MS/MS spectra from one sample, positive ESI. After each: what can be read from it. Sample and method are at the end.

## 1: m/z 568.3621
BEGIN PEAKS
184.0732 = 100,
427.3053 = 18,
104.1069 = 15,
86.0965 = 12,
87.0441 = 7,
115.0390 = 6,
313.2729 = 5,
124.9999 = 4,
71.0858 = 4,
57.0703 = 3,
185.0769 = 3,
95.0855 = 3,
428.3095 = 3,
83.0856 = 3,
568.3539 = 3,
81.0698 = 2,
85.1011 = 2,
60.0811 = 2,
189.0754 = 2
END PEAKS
A weak lead: PC 19:0;O, C27H54NO9P, [M+H]+. Another ion of the same compound would help confirm this. Observed at 6.4 min.
Peaks:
- m/z 86.0965 C5H12N+
- m/z 87.0441 C4H7O2+
- m/z 104.1069 C5H14NO+
- m/z 115.0390 C5H7O3+
- m/z 184.0732 C5H15NO4P+
- m/z 313.2729 C19H37O3+
- m/z 427.3053 C24H43O6+
- m/z 568.3539 C27H55NO9P+ precursor

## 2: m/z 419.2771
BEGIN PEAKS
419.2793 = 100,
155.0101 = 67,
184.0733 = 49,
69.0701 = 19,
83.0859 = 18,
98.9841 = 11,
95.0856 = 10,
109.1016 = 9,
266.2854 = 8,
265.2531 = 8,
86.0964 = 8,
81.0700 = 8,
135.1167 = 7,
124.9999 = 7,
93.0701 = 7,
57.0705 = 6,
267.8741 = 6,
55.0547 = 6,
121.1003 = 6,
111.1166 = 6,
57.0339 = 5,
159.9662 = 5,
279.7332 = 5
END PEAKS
By mass alone: 135.1167 C10H15+, 111.1166 C8H15+, 109.1016 C8H13+, 95.0856 C7H11+, 93.0701 C7H9+, 86.0964 C5H12N+, 83.0859 C6H11+, 81.0700 C6H9+, 69.0701 C5H9+, 57.0705 C4H9+, 57.0339 C3H5O+, 55.0547 C4H7+. Observed at 6.3 min.

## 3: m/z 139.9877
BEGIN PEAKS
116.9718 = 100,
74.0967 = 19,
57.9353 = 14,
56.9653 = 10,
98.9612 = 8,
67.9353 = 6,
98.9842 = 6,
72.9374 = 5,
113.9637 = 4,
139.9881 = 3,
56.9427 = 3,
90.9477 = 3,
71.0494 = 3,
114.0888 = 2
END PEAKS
Likely inorganic or metal-containing ion. Observed at 6.4 min.

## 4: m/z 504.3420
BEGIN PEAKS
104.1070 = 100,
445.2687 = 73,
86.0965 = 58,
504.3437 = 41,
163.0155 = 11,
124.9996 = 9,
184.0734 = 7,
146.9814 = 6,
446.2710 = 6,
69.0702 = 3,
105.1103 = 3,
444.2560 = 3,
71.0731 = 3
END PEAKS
A weak lead: LPC O-16:0, C24H52NO6P, [M+Na]+. Observed at 6.4 min.
Peaks:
- m/z 86.0965 C5H12N+
- m/z 104.1070 C5H14NO+
- m/z 146.9814 C2H5NaO4P+
- m/z 445.2687 C21H43NaO6P+ (loss of C3H9N)
- m/z 504.3437 C24H52NNaO6P+ precursor

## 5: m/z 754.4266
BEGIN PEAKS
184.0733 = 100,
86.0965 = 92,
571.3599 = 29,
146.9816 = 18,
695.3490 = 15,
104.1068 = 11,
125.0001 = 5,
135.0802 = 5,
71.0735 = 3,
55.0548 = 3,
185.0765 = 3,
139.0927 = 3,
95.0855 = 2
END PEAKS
Best ion formula, uncertain: C37H66NNaO11P+. Observed at 6.4 min.
Peaks:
- m/z 86.0965 C5H12N+
- m/z 104.1068 C5H14NO+
- m/z 135.0802 C9H11O+
- m/z 146.9816 C2H5NaO4P+

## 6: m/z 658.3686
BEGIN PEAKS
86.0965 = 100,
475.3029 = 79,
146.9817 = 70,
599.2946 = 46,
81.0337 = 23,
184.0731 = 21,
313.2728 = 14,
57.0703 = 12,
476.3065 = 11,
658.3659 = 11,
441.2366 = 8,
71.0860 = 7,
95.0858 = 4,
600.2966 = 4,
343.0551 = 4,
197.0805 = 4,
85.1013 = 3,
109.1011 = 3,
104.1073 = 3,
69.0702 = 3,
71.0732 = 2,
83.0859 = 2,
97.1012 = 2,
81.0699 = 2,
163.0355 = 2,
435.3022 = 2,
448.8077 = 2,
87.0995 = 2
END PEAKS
Best ion formula, uncertain: C31H58NNaO10P+. Observed at 6.4 min.
Peaks:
- m/z 57.0703 C4H9+
- m/z 71.0860 C5H11+
- m/z 81.0337 C5H5O+
- m/z 86.0965 C5H12N+
- m/z 95.0858 C7H11+
- m/z 146.9817 C2H5NaO4P+
- m/z 313.2728 C19H37O3+
- m/z 441.2366 C21H39NaO6P+
- m/z 599.2946 C28H49NaO10P+ (loss of C3H9N)
- m/z 658.3659 C31H58NNaO10P+ precursor

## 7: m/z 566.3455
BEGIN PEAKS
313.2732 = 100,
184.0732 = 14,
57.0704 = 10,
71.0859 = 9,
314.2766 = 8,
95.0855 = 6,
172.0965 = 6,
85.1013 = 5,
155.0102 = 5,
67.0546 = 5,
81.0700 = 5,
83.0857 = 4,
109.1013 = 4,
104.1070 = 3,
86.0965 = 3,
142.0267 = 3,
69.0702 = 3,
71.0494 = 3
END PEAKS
A weak lead: PE 22:1;O, C27H52NO9P, [M+H]+. Observed at 6.5 min.
Peaks:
- m/z 57.0704 C4H9+
- m/z 67.0546 C5H7+
- m/z 71.0859 C5H11+
- m/z 81.0700 C6H9+
- m/z 83.0857 C6H11+
- m/z 85.1013 C6H13+
- m/z 95.0855 C7H11+
- m/z 155.0102 C3H8O5P+
- m/z 172.0965 C8H14NO3+
- m/z 184.0732 C5H15NO4P+
- m/z 313.2732 C19H37O3+

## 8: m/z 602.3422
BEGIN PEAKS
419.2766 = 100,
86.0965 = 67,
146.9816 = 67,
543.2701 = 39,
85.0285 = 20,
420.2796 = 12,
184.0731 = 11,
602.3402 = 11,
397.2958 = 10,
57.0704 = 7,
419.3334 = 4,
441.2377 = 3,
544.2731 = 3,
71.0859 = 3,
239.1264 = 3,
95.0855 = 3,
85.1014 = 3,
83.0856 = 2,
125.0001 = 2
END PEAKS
A weak lead: PC 20:1;O, C28H54NO9P, [M+Na]+. Observed at 6.4 min.
Peaks:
- m/z 57.0704 C4H9+
- m/z 85.0285 C4H5O2+
- m/z 86.0965 C5H12N+
- m/z 146.9816 C2H5NaO4P+
- m/z 397.2958 C23H41O5+
- m/z 419.2766 C23H40NaO5+
- m/z 543.2701 C25H45NaO9P+ (loss of C3H9N)
- m/z 602.3402 C28H54NNaO9P+ precursor

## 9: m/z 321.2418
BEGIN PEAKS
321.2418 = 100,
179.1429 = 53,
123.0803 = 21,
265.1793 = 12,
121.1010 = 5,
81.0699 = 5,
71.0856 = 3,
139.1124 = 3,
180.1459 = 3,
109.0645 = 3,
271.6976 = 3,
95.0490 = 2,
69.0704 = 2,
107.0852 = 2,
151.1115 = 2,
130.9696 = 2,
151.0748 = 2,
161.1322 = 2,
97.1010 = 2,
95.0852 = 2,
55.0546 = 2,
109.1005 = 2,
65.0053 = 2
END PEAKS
A weak lead: FA 20:4;O, C20H32O3, [M+H]+. Observed at 6.4 min.
Peaks:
- m/z 69.0704 C5H9+
- m/z 71.0856 C5H11+
- m/z 81.0699 C6H9+
- m/z 95.0490 C6H7O+
- m/z 95.0852 C7H11+
- m/z 97.1010 C7H13+
- m/z 107.0852 C8H11+
- m/z 109.0645 C7H9O+
- m/z 121.1010 C9H13+
- m/z 123.0803 C8H11O+
- m/z 139.1124 C9H15O+
- m/z 151.0748 C9H11O2+
- m/z 151.1115 C10H15O+
- m/z 161.1322 C12H17+
- m/z 179.1429 C12H19O+
- m/z 265.1793 C16H25O3+ (loss of C4H8)
- m/z 321.2418 C20H33O3+ precursor

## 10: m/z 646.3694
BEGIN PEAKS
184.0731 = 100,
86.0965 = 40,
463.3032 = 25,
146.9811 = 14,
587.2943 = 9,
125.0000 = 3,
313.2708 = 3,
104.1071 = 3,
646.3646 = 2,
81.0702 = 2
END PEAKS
Best ion formula, uncertain: C30H58NNaO10P+. Observed at 6.3 min.
Peaks:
- m/z 86.0965 C5H12N+
- m/z 146.9811 C2H5NaO4P+
- m/z 463.3032 C25H44NaO6+
- m/z 587.2943 C27H49NaO10P+ (loss of C3H9N)
- m/z 646.3646 C30H58NNaO10P+ precursor

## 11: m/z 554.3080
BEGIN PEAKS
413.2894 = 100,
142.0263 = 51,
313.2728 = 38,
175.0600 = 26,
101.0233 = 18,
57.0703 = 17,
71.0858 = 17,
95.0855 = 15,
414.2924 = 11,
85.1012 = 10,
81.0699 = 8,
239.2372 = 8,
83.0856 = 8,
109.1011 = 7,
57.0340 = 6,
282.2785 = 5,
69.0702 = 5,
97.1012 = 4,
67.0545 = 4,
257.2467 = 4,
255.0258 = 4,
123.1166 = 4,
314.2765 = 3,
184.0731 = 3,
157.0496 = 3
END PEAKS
Probably PE 20:1;O2, C25H48NO10P, as [M+H]+. Observed at 6.4 min.
Peaks:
- m/z 57.0340 C3H5O+
- m/z 57.0703 C4H9+
- m/z 67.0545 C5H7+
- m/z 69.0702 C5H9+
- m/z 71.0858 C5H11+
- m/z 81.0699 C6H9+
- m/z 83.0856 C6H11+
- m/z 85.1012 C6H13+
- m/z 95.0855 C7H11+
- m/z 97.1012 C7H13+
- m/z 101.0233 C4H5O3+
- m/z 109.1011 C8H13+
- m/z 142.0263 C2H9NO4P+
- m/z 175.0600 C7H11O5+
- m/z 239.2372 C16H31O+
- m/z 282.2785 C18H36NO+
- m/z 313.2728 C19H37O3+
- m/z 413.2894 C23H41O6+

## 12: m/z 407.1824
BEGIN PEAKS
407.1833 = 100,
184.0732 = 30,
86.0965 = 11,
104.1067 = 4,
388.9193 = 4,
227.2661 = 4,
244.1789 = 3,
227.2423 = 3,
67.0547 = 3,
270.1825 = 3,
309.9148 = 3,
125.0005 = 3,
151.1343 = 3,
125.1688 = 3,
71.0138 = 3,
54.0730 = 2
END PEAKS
By mass alone: 104.1067 C5H14NO+, 86.0965 C5H12N+, 67.0547 C5H7+. Observed at 6.3 min.

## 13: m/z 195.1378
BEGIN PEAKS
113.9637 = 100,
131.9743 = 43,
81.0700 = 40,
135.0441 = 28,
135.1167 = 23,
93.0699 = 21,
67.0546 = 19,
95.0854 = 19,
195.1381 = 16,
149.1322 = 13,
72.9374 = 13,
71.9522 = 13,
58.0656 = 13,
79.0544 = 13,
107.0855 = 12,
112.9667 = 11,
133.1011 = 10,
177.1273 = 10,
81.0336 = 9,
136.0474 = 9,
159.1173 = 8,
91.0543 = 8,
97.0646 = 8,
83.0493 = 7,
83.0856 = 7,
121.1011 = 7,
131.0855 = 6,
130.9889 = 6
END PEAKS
Composition C12H19O2+; not identified further. Observed at 6.5 min.

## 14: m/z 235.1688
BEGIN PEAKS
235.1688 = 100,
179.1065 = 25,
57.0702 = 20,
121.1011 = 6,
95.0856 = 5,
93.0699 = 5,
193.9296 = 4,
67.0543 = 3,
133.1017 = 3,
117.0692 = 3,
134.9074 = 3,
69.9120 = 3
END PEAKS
Likely 3,5-Ditert-butyl-4-hydroxybenzaldehyde, CC(C)(C)c1cc(C=O)cc(C(C)(C)C)c1O (C15H22O2, [M+H]+). Observed at 6.4 min.
Peaks:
- m/z 57.0702 C4H9+ (*C(C)(C)C)
- m/z 67.0543 C5H7+
- m/z 93.0699 C7H9+
- m/z 95.0856 C7H11+
- m/z 117.0692 C9H9+
- m/z 121.1011 C9H13+
- m/z 133.1017 C10H13+
- m/z 179.1065 C11H15O2+ (*c1cc(C=O)cc(C(C)(C)C)c1O)
- m/z 235.1688 C15H23O2+ precursor
Structure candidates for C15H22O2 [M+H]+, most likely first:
- 3,5-Ditert-butyl-4-hydroxybenzaldehyde, CC(C)(C)c1cc(C=O)cc(C(C)(C)C)c1O: 0.83
- 3,5-Di-tert-butylsalicylaldehyde, CC(C)(C)c1cc(C=O)c(O)c(C(C)(C)C)c1: 0.06
- not listed: 0.11

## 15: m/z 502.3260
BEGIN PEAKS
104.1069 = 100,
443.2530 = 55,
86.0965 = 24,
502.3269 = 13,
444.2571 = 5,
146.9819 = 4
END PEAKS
C24H50NNaO6P+; most likely C24H50NO6P as [M+Na]+. No structure assigned. Observed at 6.4 min.
Peaks:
- m/z 86.0965 C5H12N+
- m/z 104.1069 C5H14NO+
- m/z 146.9819 C2H5NaO4P+
- m/z 443.2530 C21H41NaO6P+ (loss of C3H9N)
- m/z 502.3269 C24H50NNaO6P+ precursor

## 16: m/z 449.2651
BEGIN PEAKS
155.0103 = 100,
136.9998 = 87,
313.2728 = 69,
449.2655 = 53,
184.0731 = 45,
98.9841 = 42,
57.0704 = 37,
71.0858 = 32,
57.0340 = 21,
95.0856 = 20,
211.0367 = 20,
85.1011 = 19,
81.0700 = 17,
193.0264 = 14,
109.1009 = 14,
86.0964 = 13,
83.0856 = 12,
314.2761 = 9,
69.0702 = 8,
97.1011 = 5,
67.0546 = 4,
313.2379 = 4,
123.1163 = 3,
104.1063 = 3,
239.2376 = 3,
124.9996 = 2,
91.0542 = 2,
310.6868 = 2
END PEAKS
By mass alone: 109.1009 C8H13+, 95.0856 C7H11+, 86.0964 C5H12N+, 85.1011 C6H13+, 83.0856 C6H11+, 81.0700 C6H9+, 71.0858 C5H11+, 69.0702 C5H9+, 57.0704 C4H9+, 57.0340 C3H5O+. Observed at 6.4 min.

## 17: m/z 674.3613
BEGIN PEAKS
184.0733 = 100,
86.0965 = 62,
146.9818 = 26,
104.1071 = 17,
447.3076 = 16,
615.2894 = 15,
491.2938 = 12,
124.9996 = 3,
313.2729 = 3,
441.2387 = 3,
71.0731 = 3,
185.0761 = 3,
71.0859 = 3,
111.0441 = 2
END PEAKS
Losses from the precursor: C3H9N to 615.2894. By mass alone: 104.1071 C5H14NO+, 86.0965 C5H12N+. Observed at 6.4 min.

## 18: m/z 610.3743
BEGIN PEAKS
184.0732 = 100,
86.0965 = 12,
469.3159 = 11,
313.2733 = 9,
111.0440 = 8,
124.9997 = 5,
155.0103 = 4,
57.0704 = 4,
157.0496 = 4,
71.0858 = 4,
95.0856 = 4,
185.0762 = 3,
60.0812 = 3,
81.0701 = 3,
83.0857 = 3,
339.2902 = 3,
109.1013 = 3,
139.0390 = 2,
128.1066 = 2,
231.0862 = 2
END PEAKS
By mass alone: 111.0440 C6H7O2+, 86.0965 C5H12N+. Observed at 6.3 min.

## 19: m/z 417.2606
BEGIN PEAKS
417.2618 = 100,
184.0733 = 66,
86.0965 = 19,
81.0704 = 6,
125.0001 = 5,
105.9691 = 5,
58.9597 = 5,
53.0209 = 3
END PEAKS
By mass alone: 86.0965 C5H12N+, 81.0704 C6H9+. Observed at 6.4 min.

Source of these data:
Organism or sample type: Mus musculus
Instrument: Q Exactive
Preparation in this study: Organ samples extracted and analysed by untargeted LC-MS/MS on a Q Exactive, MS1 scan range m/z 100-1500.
Sex: female
Material: heart
Title: ABX 3D Mouse Plates 22-28
